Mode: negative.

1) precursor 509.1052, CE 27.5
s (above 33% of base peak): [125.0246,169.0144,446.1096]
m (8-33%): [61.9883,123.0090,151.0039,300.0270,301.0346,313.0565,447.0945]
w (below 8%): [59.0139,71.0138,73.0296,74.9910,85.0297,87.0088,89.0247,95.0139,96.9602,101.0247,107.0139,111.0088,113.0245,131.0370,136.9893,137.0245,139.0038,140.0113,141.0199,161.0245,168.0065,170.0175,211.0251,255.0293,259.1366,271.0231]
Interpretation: Fragments with one fitting formula: 125.0246 C6H5O3-, 101.0247 C4H5O3-, 85.0297 C4H5O2-, 71.0138 C3H3O2-, 59.0139 C2H3O2-. Formula: undetermined. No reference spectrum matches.

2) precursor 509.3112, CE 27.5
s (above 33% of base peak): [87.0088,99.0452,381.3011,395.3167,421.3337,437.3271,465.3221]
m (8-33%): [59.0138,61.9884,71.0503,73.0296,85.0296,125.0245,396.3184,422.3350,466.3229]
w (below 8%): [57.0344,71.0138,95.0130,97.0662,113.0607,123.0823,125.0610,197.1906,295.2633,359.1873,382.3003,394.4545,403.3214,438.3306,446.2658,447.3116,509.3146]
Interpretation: Neutral losses: CO2 to 465.3221. Fragments with one fitting formula: 125.0610 C7H9O2-, 125.0245 C6H5O3-, 99.0452 C5H7O2-, 97.0662 C6H9O-, 87.0088 C3H3O3-, 85.0296 C4H5O2-, 73.0296 C3H5O2-, 71.0503 C4H7O-, 59.0138 C2H3O2-. Formula candidates: C28H45O8- (81% of fragment height). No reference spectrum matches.

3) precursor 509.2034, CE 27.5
s (above 33% of base peak): [61.9883,109.0296 [C6H5O2-],153.0195 [C7H5O4-],509.2014 [C25H33O11- (precursor)]]
m (8-33%): [59.0139 [C2H3O2-],71.0139 [C3H3O2-],85.0295 [C4H5O2-],89.0246 [C3H5O3-],101.0245 [C4H5O3-],113.0245 [C5H5O3-],125.0249 [C6H5O3-],137.0247 [C7H5O3-],152.0120 [C7H4O4-•],181.0868 [C10H13O3-],195.0301 [C9H7O5-],255.0515 [C11H11O7-],373.1867 [C18H29O8-],465.2135 [C24H33O9-],491.1904]
w (below 8%): [72.9932 [C2HO3-],83.0139 [C4H3O2-],87.0087 [C3H3O3-],93.0346 [C6H5O-],111.0088 [C5H3O3-],119.0350 [C4H7O4-],123.0086,124.0170 [C6H4O3-•],135.0090,139.0399 [C7H7O3-],153.0557 [C8H9O3-],169.0145 [C7H5O5-],179.0709 [C10H11O3-],259.1912 [C14H27O4-],329.2330,421.2222,466.2153]
Interpretation: Ion formula probably C25H33O11-.

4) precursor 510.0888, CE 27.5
s (above 33% of base peak): [271.0247,300.0276 [C15H8O7-•],301.0351 [C15H9O7-],447.0935]
m (8-33%): [61.9883,151.0038,255.0298,448.0979]
w (below 8%): [107.0142,120.9966,121.0298,163.0041,178.9984,243.0303 [C13H7O5-],272.0297,273.0404,302.0388]
Interpretation: Ion formula probably C21H20NO14-.

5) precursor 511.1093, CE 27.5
s (above 33% of base peak): [108.0218 [C6H4O2-•],152.0116 [C7H4O4-•],399.0933 [C17H19O11-],511.1086 [C22H23O14- (precursor)]]
m (8-33%): [59.0138 [C2H3O2-],67.0189 [C4H3O-],109.0298 [C6H5O2-],111.0088 [C5H3O3-],120.9966]
w (below 8%): [61.9883,71.0139 [C3H3O2-],85.0297,96.9601,101.0245,123.0089,125.0246 [C6H5O3-],153.0171,163.0401,169.0141 [C7H5O5-],300.9985,400.0961]
Interpretation: Ion C22H23O14-, likely [M-H]- of C22H24O14; structure open.

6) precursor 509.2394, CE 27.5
s (above 33% of base peak): [88.9882 [C2HO4-]]
m (8-33%): [60.9931 [CHO3-],61.9883,125.0249 [C6H5O3-],419.2445 [C24H35O6-]]
w (below 8%): [57.0345,59.0139,87.0088 [C3H3O3-],139.0401 [C7H7O3-],420.2497,447.2355]
Interpretation: Ion formula probably C26H37O10-.

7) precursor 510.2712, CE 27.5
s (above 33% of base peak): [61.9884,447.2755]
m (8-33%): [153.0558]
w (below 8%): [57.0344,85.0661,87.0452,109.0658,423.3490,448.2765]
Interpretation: Fragments with one fitting formula: 153.0558 C8H9O3-. Formula candidates: C26H40NO9- (78% of fragment height). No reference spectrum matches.

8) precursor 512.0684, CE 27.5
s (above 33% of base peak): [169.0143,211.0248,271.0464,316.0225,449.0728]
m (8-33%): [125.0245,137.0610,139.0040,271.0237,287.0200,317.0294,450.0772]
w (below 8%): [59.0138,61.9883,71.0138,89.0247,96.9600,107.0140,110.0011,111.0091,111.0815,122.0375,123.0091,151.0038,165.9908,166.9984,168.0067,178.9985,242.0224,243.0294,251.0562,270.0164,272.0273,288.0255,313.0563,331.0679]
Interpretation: Fragments with one fitting formula: 137.0610 C8H9O2-, 125.0245 C6H5O3-, 71.0138 C3H3O2-, 59.0138 C2H3O2-. Formula: undetermined. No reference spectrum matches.

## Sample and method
Study organism: Syzygium hancei
Mass spectrometer: Q Exactive
Project: Reference metabolome of Syzygium hancei, several tissues, redundant spectra removed
